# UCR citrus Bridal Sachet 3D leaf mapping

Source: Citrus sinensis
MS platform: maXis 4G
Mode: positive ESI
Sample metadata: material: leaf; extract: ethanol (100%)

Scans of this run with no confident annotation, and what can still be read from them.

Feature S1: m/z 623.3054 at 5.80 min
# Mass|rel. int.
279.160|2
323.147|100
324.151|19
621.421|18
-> Ion formula probably C30H48NaO12+.

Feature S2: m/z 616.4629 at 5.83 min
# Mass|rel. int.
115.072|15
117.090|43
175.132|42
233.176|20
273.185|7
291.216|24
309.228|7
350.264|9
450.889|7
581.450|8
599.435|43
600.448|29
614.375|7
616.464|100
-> Ion formula probably C30H66NO11+. A better scan would help confirm this.
Peaks: 616.464: precursor; 599.435: C30H63O11+ loss of NH3; 291.216: C15H31O5+; 273.185: C18H25O2+; 175.132: C9H19O3+; 117.090: C6H13O2+

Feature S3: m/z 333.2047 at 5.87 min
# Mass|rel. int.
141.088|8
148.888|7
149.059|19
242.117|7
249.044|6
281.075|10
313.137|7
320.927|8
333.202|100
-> Ion formula probably C20H29O4+. A better scan would help confirm this.

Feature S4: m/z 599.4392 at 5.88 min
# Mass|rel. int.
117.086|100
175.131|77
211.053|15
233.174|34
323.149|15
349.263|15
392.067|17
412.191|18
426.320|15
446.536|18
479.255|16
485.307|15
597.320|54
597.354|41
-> Ion formula C30H63O11+; adduct and structure open. A better scan would help confirm this. Much of the strong signal is not assigned to this ion.

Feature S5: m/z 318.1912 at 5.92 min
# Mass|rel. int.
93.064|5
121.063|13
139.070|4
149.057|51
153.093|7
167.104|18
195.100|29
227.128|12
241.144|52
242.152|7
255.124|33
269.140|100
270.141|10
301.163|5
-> Ion formula C15H28NO6+; adduct and structure open. A better scan would help confirm this.

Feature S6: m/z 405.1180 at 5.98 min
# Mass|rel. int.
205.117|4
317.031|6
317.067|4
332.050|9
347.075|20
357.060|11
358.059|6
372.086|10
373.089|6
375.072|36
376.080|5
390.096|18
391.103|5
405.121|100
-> Tentatively 5,7-Dihydroxy-3,6,8,3',4'-pentamethoxyflavone, COc1ccc(-c2oc3c(OC)c(O)c(OC)c(O)c3c(=O)c2OC)cc1OC or a related isomer (C20H20O9, [M+H]+).
Peaks: 405.121: precursor; 391.103: C19H19O9+ loss of CH2; 375.072: C18H15O9+ loss of C2H6; 373.089: C19H17O8+ loss of CH4O; 357.060: C18H13O8+ loss of C2H8O; 347.075: C17H15O8+ loss of C3H6O; 317.067: C16H13O7+ loss of C4H8O2
Possible structures for C20H20O9 [M+H]+ (probability): COc1ccc(-c2oc3c(OC)c(OC)c(O)c(O)c3c(=O)c2OC)cc1OC: 16%; 5,7-Dihydroxy-3,6,8,3',4'-pentamethoxyflavone, COc1ccc(-c2oc3c(OC)c(O)c(OC)c(O)c3c(=O)c2OC)cc1OC: 11%; 3,5-dihydroxy-6,7,8,3',4'-pentamethoxyflavone, COc1ccc(-c2oc3c(OC)c(OC)c(OC)c(O)c3c(=O)c2O)cc1OC: 4%; not listed: 69%

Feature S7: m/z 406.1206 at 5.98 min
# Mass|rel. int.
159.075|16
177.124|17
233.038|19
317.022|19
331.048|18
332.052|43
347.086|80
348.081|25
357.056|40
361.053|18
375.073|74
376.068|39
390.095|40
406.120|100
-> Ion formula C20H21O9+; adduct and structure open. What was isolated is the M+1 isotope of that ion.

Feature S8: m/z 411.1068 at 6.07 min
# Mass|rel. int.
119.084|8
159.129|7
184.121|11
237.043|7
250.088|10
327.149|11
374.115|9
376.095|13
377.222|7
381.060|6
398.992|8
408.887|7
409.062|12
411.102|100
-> Ion formula probably C20H20NaO8+. A better scan would help confirm this.

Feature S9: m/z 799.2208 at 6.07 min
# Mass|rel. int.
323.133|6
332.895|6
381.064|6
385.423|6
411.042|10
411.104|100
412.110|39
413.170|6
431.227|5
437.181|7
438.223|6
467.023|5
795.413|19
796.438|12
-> Ion formula C40H40NaO16+; adduct and structure open. A better scan would help confirm this.

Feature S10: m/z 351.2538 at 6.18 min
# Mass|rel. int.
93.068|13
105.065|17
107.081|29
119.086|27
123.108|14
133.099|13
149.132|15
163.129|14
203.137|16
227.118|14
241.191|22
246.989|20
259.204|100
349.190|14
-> Ion formula probably C21H35O4+. Much of the strong signal is not assigned to this ion.

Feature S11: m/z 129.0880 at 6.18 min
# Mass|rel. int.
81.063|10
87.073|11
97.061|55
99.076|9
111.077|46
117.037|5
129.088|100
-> Neutral losses: H2O to 111.077, CH4O to 97.061. No confident formula. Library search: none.

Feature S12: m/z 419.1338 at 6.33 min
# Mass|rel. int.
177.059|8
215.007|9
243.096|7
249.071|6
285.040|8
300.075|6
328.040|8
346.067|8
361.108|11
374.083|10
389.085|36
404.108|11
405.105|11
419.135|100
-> Ion formula C21H23O9+; adduct and structure open. A better scan would help confirm this.

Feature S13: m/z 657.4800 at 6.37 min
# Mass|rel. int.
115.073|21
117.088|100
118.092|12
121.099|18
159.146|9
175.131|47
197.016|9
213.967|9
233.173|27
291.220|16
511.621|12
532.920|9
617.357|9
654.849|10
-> Ion formula probably C33H69O12+. Much of the strong signal is not assigned to this ion.

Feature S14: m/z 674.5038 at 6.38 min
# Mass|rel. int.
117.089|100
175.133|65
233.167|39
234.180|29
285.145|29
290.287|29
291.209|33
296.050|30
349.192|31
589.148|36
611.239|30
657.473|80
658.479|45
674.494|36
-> Ion formula C33H72NO12+; adduct and structure open. Another ion of the same compound would help confirm this.

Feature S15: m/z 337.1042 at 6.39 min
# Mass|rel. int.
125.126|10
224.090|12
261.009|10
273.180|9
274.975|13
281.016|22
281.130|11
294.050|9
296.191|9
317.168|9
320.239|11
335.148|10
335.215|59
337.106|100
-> Ion formula probably C18H18NaO5+. Another ion of the same compound would help confirm this. Much of the strong signal is not assigned to this ion.

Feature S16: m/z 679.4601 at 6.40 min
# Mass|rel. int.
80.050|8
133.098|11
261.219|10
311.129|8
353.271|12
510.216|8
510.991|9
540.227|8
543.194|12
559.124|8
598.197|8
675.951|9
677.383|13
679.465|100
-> Ion formula probably C33H68NaO12+. Another ion of the same compound would help confirm this.

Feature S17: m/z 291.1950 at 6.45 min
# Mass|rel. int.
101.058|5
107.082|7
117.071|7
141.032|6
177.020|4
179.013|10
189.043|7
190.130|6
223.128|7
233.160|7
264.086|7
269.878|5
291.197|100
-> Ion formula C18H27O3+; adduct and structure open. A better scan would help confirm this.

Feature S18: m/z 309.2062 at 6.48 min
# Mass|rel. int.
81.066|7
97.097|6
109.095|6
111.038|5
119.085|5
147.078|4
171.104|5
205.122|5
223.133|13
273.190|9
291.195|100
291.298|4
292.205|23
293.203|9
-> Likely formula C18H28O4 ([M+H]+, ion C18H29O4+).
Peaks: 291.195: C18H27O3+ loss of H2O; 223.133: C13H19O3+ loss of C5H10O; 205.122: C13H17O2+; 119.085: C9H11+

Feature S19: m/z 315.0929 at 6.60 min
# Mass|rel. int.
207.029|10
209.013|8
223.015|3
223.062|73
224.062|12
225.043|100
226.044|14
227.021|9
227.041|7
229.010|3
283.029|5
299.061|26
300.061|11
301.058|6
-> Likely siloxane background ion.

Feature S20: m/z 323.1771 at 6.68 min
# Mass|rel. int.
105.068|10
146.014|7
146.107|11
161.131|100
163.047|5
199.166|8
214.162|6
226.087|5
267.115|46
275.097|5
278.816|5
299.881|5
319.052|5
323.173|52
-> Likely formula C20H22N2O2 ([M+H]+, ion C20H23N2O2+). A better scan would help confirm this.
Peaks: 323.173: precursor; 226.087: C14H12NO2+ loss of C6H11N; 161.131: C12H17+
Possible structures for C20H22N2O2 [M+H]+ (probability): N-[2-(4-tert-butylphenyl)ethyl]-2-cyano-4-hydroxybenzamide, CC(C)(C)c1ccc(CCNC(=O)c2ccc(O)cc2C#N)cc1: 10%; not listed: 90%

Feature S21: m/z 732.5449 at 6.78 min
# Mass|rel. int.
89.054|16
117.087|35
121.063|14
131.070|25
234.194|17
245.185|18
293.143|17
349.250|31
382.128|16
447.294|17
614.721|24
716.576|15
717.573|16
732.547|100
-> Ion formula probably C36H78NO13+. Another ion of the same compound would help confirm this.

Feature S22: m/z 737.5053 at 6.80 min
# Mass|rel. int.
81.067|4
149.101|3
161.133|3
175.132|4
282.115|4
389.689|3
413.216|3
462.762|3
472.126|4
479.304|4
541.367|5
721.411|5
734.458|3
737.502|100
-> Ion formula probably C36H74NaO13+. Another ion of the same compound would help confirm this.

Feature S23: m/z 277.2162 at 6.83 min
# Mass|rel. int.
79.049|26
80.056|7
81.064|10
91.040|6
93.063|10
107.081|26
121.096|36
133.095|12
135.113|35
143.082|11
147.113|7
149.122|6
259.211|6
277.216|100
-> Ion formula C18H29O2+; adduct and structure open. A better scan would help confirm this. Much of the strong signal is not assigned to this ion.

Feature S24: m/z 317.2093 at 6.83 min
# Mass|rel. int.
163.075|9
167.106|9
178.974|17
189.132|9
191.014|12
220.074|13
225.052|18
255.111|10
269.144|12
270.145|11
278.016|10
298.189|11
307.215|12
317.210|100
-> Ion formula probably C20H29O3+. A better scan would help confirm this.

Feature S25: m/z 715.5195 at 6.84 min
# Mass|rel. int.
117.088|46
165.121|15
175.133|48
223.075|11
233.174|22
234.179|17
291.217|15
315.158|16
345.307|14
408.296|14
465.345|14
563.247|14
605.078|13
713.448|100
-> Ion formula probably C36H75O13+. A better scan would help confirm this. Much of the strong signal is not assigned to this ion.

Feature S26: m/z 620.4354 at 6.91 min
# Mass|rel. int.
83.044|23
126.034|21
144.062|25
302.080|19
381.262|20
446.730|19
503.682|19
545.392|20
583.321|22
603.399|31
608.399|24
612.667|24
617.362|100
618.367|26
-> Ion formula C32H62NO10+; adduct and structure open. A better scan would help confirm this. Much of the strong signal is not assigned to this ion.

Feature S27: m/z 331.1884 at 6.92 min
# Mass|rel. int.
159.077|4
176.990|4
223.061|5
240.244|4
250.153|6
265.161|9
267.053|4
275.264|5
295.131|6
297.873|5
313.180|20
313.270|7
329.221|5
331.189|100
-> Ion formula probably C20H27O4+. A better scan would help confirm this.

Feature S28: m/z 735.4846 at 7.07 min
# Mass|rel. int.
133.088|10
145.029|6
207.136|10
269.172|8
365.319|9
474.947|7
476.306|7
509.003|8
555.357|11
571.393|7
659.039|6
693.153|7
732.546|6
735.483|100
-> Ion formula probably C38H71O13+. Another ion of the same compound would help confirm this.

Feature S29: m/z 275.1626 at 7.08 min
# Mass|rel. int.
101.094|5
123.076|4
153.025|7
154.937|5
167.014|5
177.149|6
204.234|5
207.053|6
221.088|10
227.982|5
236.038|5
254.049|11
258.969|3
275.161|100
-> Ion formula C15H24NaO3+; adduct and structure open. Another ion of the same compound would help confirm this.
